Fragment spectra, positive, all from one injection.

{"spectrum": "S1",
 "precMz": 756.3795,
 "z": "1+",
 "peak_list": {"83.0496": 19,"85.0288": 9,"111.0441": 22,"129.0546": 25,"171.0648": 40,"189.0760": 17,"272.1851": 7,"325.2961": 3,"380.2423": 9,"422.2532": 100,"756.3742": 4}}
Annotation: Best ion formula, uncertain: C37H58NO15+. Retention 4.6 min.
Annotated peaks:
756.3742: precursor
422.2532: C23H36NO6+
380.2423: C21H34NO5+
272.1851: C14H26NO4+
189.0760: C8H13O5+
171.0648: C8H11O4+
129.0546: C6H9O3+
111.0441: C6H7O2+
85.0288: C4H5O2+
83.0496: C5H7O+

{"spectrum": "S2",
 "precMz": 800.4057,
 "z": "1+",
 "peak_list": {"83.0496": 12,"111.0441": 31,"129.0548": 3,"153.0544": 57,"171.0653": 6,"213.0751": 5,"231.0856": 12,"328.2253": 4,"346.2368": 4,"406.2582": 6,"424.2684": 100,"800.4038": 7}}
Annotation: Ion C39H62NO16+, likely [M+H]+ of C39H61NO16; structure open. Retention 4.6 min.
Annotated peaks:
800.4038: precursor
424.2684: C23H38NO6+
406.2582: C23H36NO5+
346.2368: C21H32NO3+
231.0856: C10H15O6+
213.0751: C10H13O5+
171.0653: C8H11O4+
153.0544: C8H9O3+
111.0441: C6H7O2+
83.0496: C5H7O+

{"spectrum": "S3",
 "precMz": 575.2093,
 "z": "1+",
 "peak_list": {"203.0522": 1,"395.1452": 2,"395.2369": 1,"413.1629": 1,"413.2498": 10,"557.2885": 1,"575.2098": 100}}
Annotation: Composition C27H36NaO12+; not identified further. Retention 4.7 min.

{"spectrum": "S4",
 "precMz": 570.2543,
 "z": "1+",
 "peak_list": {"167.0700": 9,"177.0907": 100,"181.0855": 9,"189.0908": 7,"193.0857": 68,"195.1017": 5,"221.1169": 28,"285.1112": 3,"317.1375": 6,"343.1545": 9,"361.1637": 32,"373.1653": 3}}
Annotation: Tentatively COc1cc(C2Oc3c(OC)cc(CCCO)cc3C2COC2OC(CO)C(O)C(O)C2O)cc(OC)c1O or a related isomer (C27H36O12, [M+NH4]+). Retention 4.7 min.
Possible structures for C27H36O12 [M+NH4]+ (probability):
COc1cc(C2Oc3c(OC)cc(CCCO)cc3C2COC2OC(CO)C(O)C(O)C2O)cc(OC)c1O (25%)
none of these (75%)
Annotated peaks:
361.1637: C20H25O6+
343.1545: C20H23O5+
317.1375: C18H21O5+
221.1169: C13H17O3+
195.1017: C11H15O3+
193.0857: C11H13O3+
189.0908: C12H13O2+
181.0855: C10H13O3+
177.0907: C11H13O2+
167.0700: C9H11O3+

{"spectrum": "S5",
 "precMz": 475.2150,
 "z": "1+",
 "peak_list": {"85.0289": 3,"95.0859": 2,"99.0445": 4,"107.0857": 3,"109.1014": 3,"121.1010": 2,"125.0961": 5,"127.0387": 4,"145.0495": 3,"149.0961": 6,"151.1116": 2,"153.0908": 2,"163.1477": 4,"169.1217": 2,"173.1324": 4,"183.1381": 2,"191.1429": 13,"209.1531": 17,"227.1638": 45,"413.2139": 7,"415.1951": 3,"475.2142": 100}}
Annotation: Fragments with one fitting formula: 173.1324 C13H17+, 163.1477 C12H19+, 149.0961 C10H13O+, 125.0961 C8H13O+, 109.1014 C8H13+, 107.0857 C8H11+, 99.0445 C5H7O2+, 85.0289 C4H5O2+. Ranked ion formulas (unconfirmed): C20H36NaO11+ (100% of fragment height); C26H35O6S+ (100% of fragment height). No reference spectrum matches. Retention 4.7 min.

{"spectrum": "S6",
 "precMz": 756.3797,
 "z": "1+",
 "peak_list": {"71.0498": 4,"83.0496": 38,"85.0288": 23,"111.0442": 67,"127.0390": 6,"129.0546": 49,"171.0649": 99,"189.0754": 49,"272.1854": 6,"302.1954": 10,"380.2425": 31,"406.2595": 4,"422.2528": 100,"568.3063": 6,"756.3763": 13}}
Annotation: Best ion formula, uncertain: C37H58NO15+. Retention 4.7 min.
Annotated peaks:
756.3763: precursor
422.2528: C23H36NO6+
406.2595: C23H36NO5+
380.2425: C21H34NO5+
302.1954: C15H28NO5+
272.1854: C14H26NO4+
189.0754: C8H13O5+
171.0649: C8H11O4+
129.0546: C6H9O3+
127.0390: C6H7O3+
111.0442: C6H7O2+
85.0288: C4H5O2+
83.0496: C5H7O+
71.0498: C4H7O+

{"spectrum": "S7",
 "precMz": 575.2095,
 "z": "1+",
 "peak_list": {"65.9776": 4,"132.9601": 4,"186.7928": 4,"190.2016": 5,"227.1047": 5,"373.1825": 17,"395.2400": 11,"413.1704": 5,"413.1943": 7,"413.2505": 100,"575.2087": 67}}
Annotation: Composition C27H36NaO12+; not identified further. A better scan would help confirm this. Retention 4.7 min.

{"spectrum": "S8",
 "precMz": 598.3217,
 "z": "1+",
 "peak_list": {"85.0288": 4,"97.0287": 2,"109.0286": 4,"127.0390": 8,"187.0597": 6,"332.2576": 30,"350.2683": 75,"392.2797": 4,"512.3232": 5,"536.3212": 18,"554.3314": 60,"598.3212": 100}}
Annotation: Best ion formula, uncertain: C30H48NO11+. A better scan would help confirm this. Retention 4.7 min.
Annotated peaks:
598.3212: precursor
554.3314: C29H48NO9+ (loss of CO2)
536.3212: C29H46NO8+ (loss of CH2O3)
512.3232: C27H46NO8+ (loss of C3H2O3)
392.2797: C23H38NO4+
350.2683: C21H36NO3+
332.2576: C21H34NO2+
187.0597: C8H11O5+
127.0390: C6H7O3+
109.0286: C6H5O2+
85.0288: C4H5O2+

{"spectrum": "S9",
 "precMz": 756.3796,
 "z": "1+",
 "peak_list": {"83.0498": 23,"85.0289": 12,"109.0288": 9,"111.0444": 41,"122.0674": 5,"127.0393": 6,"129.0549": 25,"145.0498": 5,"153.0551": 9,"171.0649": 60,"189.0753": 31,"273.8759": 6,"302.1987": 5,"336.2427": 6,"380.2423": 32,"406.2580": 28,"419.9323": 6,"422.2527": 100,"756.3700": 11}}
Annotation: Best ion formula, uncertain: C37H58NO15+. Retention 4.7 min.
Annotated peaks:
422.2527: C23H36NO6+
406.2580: C23H36NO5+
380.2423: C21H34NO5+
189.0753: C8H13O5+
171.0649: C8H11O4+
153.0551: C8H9O3+
145.0498: C6H9O4+
129.0549: C6H9O3+
127.0393: C6H7O3+
111.0444: C6H7O2+
109.0288: C6H5O2+
85.0289: C4H5O2+
83.0498: C5H7O+

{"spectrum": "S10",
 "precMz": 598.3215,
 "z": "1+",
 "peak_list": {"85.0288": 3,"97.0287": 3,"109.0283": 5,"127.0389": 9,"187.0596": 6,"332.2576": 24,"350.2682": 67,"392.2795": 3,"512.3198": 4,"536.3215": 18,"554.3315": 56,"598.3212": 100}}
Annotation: Best ion formula, uncertain: C30H48NO11+. A better scan would help confirm this. Retention 4.7 min.
Annotated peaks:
598.3212: precursor
554.3315: C29H48NO9+ (loss of CO2)
536.3215: C29H46NO8+ (loss of CH2O3)
392.2795: C23H38NO4+
350.2682: C21H36NO3+
332.2576: C21H34NO2+
187.0596: C8H11O5+
127.0389: C6H7O3+
109.0283: C6H5O2+
85.0288: C4H5O2+

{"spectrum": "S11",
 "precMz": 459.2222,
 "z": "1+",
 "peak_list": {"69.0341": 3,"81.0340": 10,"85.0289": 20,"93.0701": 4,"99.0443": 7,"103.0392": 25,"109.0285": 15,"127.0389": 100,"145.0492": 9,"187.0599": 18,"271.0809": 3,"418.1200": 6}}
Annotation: Best ion formula, uncertain: C22H35O10+. Retention 4.7 min.
Annotated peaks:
187.0599: C8H11O5+
145.0492: C6H9O4+
127.0389: C6H7O3+
109.0285: C6H5O2+
103.0392: C4H7O3+
99.0443: C5H7O2+
85.0289: C4H5O2+
81.0340: C5H5O+

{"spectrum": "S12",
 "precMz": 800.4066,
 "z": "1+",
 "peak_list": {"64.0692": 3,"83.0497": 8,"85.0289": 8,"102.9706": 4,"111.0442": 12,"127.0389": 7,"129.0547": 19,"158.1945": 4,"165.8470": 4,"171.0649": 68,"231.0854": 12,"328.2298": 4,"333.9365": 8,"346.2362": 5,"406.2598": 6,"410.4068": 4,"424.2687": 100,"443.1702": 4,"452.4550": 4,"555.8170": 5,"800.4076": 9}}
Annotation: Ion C39H62NO16+, likely [M+H]+ of C39H61NO16; structure open. Retention 4.7 min.
Annotated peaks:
800.4076: precursor
424.2687: C23H38NO6+
406.2598: C23H36NO5+
346.2362: C21H32NO3+
231.0854: C10H15O6+
171.0649: C8H11O4+
129.0547: C6H9O3+
127.0389: C6H7O3+
111.0442: C6H7O2+
85.0289: C4H5O2+
83.0497: C5H7O+

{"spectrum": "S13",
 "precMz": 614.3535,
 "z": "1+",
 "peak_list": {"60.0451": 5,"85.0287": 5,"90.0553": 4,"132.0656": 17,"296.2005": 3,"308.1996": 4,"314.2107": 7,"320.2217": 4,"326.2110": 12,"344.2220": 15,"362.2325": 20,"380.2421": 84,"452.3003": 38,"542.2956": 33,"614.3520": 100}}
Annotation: Best ion formula, uncertain: C31H52NO11+. Another ion of the same compound would help confirm this. Retention 4.7 min.
Annotated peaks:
614.3520: precursor
542.2956: C27H44NO10+ (loss of C4H8O)
452.3003: C25H42NO6+
380.2421: C21H34NO5+
362.2325: C21H32NO4+
344.2220: C21H30NO3+
326.2110: C21H28NO2+
320.2217: C19H30NO3+
314.2107: C20H28NO2+
308.1996: C21H26NO+
85.0287: C4H5O2+

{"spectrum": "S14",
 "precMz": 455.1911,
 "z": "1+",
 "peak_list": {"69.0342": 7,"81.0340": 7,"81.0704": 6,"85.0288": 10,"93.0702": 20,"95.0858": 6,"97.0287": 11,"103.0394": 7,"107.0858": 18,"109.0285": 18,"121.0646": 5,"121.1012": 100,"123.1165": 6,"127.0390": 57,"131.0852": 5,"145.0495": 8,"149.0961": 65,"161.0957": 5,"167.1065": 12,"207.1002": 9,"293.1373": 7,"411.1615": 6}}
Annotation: Ion C22H31O10+, likely [M+H]+ of C22H30O10; structure open. Retention 4.8 min.
Possible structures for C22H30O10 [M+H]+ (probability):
Cc1occc(=O)c1OC1OC(COC(=O)C2=CCC(C(C)(C)O)CC2)C(O)C(O)C1O (in silico) (16%)
none of these (84%)
Annotated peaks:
293.1373: C16H21O5+
167.1065: C10H15O2+
161.0957: C11H13O+
149.0961: C10H13O+
145.0495: C6H9O4+
131.0852: C10H11+
127.0390: C6H7O3+
123.1165: C9H15+
121.1012: C9H13+
121.0646: C8H9O+
109.0285: C6H5O2+
107.0858: C8H11+
103.0394: C4H7O3+
97.0287: C5H5O2+
95.0858: C7H11+
93.0702: C7H9+
85.0288: C4H5O2+
81.0704: C6H9+
81.0340: C5H5O+
69.0342: C4H5O+

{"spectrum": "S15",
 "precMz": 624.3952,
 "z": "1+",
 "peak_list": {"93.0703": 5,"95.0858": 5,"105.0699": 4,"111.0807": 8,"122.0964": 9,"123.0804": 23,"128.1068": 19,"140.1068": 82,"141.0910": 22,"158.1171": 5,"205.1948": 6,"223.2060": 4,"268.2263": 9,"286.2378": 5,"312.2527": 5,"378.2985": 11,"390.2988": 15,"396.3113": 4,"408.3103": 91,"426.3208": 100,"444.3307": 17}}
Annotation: Best ion formula, uncertain: C30H58NO12+. Retention 4.8 min.
Annotated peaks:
444.3307: C24H46NO6+
426.3208: C24H44NO5+
312.2527: C18H34NO3+
286.2378: C16H32NO3+
268.2263: C16H30NO2+
205.1948: C15H25+
158.1171: C8H16NO2+
141.0910: C8H13O2+
140.1068: C8H14NO+
128.1068: C7H14NO+
123.0804: C8H11O+
122.0964: C8H12N+
111.0807: C7H11O+
95.0858: C7H11+
93.0703: C7H9+

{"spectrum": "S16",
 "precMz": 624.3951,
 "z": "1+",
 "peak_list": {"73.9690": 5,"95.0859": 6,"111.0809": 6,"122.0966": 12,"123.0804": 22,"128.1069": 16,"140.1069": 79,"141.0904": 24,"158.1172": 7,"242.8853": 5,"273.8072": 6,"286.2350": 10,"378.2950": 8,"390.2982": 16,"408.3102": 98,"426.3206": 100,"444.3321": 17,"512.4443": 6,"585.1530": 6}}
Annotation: Best ion formula, uncertain: C30H58NO12+. Retention 4.8 min.
Annotated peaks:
444.3321: C24H46NO6+
426.3206: C24H44NO5+
158.1172: C8H16NO2+
141.0904: C8H13O2+
140.1069: C8H14NO+
128.1069: C7H14NO+
123.0804: C8H11O+
122.0966: C8H12N+
111.0809: C7H11O+
95.0859: C7H11+

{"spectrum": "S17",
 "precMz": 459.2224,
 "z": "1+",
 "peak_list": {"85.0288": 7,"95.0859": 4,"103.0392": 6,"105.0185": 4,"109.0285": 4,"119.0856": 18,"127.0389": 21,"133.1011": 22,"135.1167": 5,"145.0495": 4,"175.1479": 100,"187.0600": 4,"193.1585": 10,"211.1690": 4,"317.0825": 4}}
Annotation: Ion C22H35O10+, likely [M+H]+ of C22H34O10; structure open. Retention 4.8 min.
Annotated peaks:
193.1585: C13H21O+
187.0600: C8H11O5+
175.1479: C13H19+
145.0495: C6H9O4+
135.1167: C10H15+
133.1011: C10H13+
127.0389: C6H7O3+
119.0856: C9H11+
109.0285: C6H5O2+
103.0392: C4H7O3+
85.0288: C4H5O2+

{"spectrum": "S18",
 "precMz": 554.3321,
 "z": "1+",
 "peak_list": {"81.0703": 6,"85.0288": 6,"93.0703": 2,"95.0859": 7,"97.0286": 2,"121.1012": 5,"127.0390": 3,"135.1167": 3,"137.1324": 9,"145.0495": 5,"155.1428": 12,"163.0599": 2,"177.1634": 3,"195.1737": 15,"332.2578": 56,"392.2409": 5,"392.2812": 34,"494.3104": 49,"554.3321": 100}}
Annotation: Losses from the precursor: C2H4O2 to 494.3104, C6H10O5 to 392.2812. Ranked ion formulas (unconfirmed): C29H48NO9+ (100% of fragment height). Assuming C29H48NO9+: main product ions: 494.3104 C27H44NO7+, 392.2812 C23H38NO4+, 332.2578 C21H34NO2+, 195.1737 C13H23O+, 177.1634 C13H21+, 155.1428 C10H19O+, 145.0495 C6H9O4+, 137.1324 C10H17+, 135.1167 C10H15+, 127.0390 C6H7O3+, 121.1012 C9H13+, 95.0859 C7H11+, 85.0288 C4H5O2+, 81.0703 C6H9+. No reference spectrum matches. Retention 4.8 min.

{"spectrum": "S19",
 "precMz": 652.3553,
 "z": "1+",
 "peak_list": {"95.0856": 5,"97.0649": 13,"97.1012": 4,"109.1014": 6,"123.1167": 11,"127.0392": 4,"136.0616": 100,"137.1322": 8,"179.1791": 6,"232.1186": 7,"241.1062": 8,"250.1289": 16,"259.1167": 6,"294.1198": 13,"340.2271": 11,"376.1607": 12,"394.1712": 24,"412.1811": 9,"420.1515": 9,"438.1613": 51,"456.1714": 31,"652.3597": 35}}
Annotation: Fragments with one fitting formula: 137.1322 C10H17+, 123.1167 C9H15+, 109.1014 C8H13+, 97.0649 C6H9O+. No confident formula. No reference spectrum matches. Retention 4.9 min.

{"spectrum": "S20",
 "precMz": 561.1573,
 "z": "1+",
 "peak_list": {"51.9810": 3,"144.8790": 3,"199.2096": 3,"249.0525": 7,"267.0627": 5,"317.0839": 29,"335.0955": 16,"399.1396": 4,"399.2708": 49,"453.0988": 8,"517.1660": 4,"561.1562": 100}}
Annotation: Ion C25H30NaO13+, likely [M+Na]+ of C25H30O13; structure open. Retention 4.9 min.
Annotated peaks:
561.1562: precursor
517.1660: C24H30NaO11+ (loss of CO2)
453.0988: C18H22NaO12+
399.1396: C20H24NaO7+
335.0955: C11H20NaO10+
317.0839: C11H18NaO9+
267.0627: C14H12NaO4+
249.0525: C14H10NaO3+

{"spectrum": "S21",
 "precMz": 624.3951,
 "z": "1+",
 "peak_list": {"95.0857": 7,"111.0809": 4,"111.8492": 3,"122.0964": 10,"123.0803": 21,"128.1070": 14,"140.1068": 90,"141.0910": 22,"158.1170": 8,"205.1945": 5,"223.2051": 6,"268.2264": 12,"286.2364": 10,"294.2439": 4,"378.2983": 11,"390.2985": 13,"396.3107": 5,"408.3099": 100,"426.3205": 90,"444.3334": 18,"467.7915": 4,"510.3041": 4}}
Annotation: Best ion formula, uncertain: C30H58NO12+. Retention 4.9 min.
Annotated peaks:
444.3334: C24H46NO6+
426.3205: C24H44NO5+
396.3107: C23H42NO4+
286.2364: C16H32NO3+
268.2264: C16H30NO2+
223.2051: C15H27O+
205.1945: C15H25+
158.1170: C8H16NO2+
141.0910: C8H13O2+
140.1068: C8H14NO+
128.1070: C7H14NO+
123.0803: C8H11O+
122.0964: C8H12N+
111.0809: C7H11O+
95.0857: C7H11+

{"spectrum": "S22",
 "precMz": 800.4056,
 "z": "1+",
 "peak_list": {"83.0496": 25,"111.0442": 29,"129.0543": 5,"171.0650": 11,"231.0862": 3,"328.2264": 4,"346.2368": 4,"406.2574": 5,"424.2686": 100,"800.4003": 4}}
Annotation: Ion C39H62NO16+, likely [M+H]+ of C39H61NO16; structure open. Retention 4.9 min.
Annotated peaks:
800.4003: precursor
424.2686: C23H38NO6+
406.2574: C23H36NO5+
328.2264: C21H30NO2+
171.0650: C8H11O4+
129.0543: C6H9O3+
111.0442: C6H7O2+
83.0496: C5H7O+

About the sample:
Species: Tilia americana
Mass spectrometer: Orbitrap Fusion
Study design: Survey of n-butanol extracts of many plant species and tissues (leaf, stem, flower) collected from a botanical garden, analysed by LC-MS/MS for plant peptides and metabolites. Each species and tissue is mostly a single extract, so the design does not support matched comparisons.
Setting: botanical garden, adult live plants
Material: leaf
Data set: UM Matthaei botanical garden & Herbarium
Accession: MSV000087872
